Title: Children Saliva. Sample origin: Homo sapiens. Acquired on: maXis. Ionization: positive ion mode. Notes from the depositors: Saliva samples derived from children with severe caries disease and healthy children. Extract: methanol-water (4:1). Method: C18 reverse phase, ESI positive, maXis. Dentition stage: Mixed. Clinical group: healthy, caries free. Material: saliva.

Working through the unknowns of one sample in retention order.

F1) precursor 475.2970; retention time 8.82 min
25-100%	363.175 / 307.110 [C16H20O4P+] / 475.294 [C28H44O4P+ (precursor)] / 251.046 [C12H12O4P+] / 419.234 [C24H36O4P+ (loss of C4H8)] / 420.243 [C24H37O4P+•]
0-25%	364.180 / 473.345 / 409.318 / 404.205 / 175.029 / 415.360 / 98.108 / 277.170
Annotation: Ion formula probably C28H44O4P+. A better scan would help confirm this.
Possible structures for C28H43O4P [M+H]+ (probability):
- CC(C)(C)CC(C)(C)c1ccc(OP(=O)(O)Oc2ccc(C(C)(C)CC(C)(C)C)cc2)cc1: 0.14
- bis(2,4-ditert-butylphenyl) hydrogen phosphate, CC(C)(C)c1ccc(OP(=O)(O)Oc2ccc(C(C)(C)C)cc2C(C)(C)C)c(C(C)(C)C)c1: 0.05
- bis(4-octylphenyl) hydrogen phosphate, CCCCCCCCc1ccc(OP(=O)(O)Oc2ccc(CCCCCCCC)cc2)cc1: 0.03
- none of these: 0.78

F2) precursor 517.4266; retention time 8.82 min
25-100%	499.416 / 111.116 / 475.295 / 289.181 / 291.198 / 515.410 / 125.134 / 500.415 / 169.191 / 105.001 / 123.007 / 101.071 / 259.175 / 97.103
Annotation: Ion formula probably C33H57O4+.

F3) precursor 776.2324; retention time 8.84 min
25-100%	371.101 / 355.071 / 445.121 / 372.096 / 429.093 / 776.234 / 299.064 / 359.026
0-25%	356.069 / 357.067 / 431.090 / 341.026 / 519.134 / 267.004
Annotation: Likely siloxane background ion. A better scan would help confirm this.

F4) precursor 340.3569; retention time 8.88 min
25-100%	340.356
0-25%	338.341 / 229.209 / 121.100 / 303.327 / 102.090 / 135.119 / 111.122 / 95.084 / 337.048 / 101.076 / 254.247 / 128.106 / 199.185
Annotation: Composition C22H46NO+; not identified further. A better scan would help confirm this.

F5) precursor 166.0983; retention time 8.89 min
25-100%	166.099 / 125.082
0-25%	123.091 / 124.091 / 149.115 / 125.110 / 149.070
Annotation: Ion formula probably C8H12N3O+. A better scan would help confirm this.

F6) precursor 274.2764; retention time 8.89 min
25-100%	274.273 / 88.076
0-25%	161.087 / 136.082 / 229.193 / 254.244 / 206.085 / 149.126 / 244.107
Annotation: Ion formula probably C16H36NO2+. A better scan would help confirm this.

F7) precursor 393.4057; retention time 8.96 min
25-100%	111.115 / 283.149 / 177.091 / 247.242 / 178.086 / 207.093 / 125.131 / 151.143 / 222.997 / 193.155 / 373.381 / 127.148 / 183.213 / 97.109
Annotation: Fragments with one fitting formula: 127.148 C9H19+.

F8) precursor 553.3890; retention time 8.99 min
25-100%	553.389 [C30H58NaO5S+ (precursor)]
0-25%	313.180 [C15H30NaO3S+] / 314.185 / 550.624 / 263.197 [C15H28NaO2+] / 315.173 / 177.166 / 551.394 / 354.204 / 551.455 / 295.259 / 268.230
Annotation: Ion formula probably C30H58NaO5S+.
Possible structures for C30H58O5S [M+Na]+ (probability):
- Didodecyl 3,3'-sulphinylbispropionate, CCCCCCCCCCCCOC(=O)CC[S+]([O-])CCC(=O)OCCCCCCCCCCCC: 0.35
- none of these: 0.65

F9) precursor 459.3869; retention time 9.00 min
25-100%	459.389 [C27H55O3S+ (precursor)] / 273.189 [C15H29O2S+]
0-25%	241.217 [C15H29O2+] / 169.194 / 274.195 / 291.196 / 219.179 [C12H27OS+] / 85.101 [C6H13+] / 242.222 / 292.204 / 99.115 / 113.133 [C8H17+] / 244.169 / 127.148 [C9H19+]
Annotation: Ion formula probably C27H55O3S+.
Possible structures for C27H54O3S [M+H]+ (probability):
- CCCCCCCCCCCCOC(=O)CCS(=O)CCCCCCCCCCCC (in silico): 0.13
- none of these: 0.87

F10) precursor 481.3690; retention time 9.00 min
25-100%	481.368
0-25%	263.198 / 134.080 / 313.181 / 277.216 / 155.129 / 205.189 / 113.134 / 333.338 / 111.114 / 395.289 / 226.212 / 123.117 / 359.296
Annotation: Ion formula probably C27H54NaO3S+. Another ion of the same compound would help confirm this.

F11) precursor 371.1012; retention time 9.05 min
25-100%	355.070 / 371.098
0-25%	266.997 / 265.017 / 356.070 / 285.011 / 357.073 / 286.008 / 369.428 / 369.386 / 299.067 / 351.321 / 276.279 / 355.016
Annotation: Likely siloxane background ion. A better scan would help confirm this.

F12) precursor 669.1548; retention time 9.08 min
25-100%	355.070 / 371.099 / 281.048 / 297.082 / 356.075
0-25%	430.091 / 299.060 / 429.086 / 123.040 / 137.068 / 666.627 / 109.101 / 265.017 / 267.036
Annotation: Fragments with one fitting formula: 109.101 C8H13+.

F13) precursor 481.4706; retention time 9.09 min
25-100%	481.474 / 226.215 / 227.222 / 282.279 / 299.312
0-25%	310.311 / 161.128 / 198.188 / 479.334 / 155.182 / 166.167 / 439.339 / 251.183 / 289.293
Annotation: No annotation.

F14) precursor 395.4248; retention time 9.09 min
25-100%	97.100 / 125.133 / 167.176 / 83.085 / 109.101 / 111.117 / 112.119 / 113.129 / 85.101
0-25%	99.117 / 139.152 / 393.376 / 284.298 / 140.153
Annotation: Ion formula probably C27H55O+. A better scan would help confirm this. Some main peaks are unassigned, so the spectrum may be mixed.

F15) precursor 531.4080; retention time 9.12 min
25-100%	531.408 [C30H59O5S+ (precursor)] / 123.011 [C3H7O3S+] / 291.203
0-25%	345.208 [C18H33O4S+] / 77.006 [C2H5OS+] / 292.203 / 363.220 [C18H35O5S+] / 105.001 [C3H5O2S+] / 169.192 / 241.215 [C15H29O2+] / 113.132 [C8H17+] / 99.115 / 245.190 [C17H25O+] / 346.222
Annotation: [M+H]+ of C30H58O5S; probably CCCCCCCCCCCCOC(=O)CCSCCC(=O)OCCCCCCC(O)CCCCC or a near isomer. Class: Carboxylic acids and derivatives.
Possible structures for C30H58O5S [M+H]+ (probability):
- Didodecyl 3,3'-sulphinylbispropionate, CCCCCCCCCCCCOC(=O)CC[S+]([O-])CCC(=O)OCCCCCCCCCCCC: 0.08
- CCCCCCCCCCCCOC(=O)CCSCC(O)C(=O)OCCCCCCCCCCCC: 0.06
- CCCCCCCCCCCCOC(=O)CCSCCC(=O)OCCCCCCC(O)CCCCC: 0.04
- none of these: 0.82
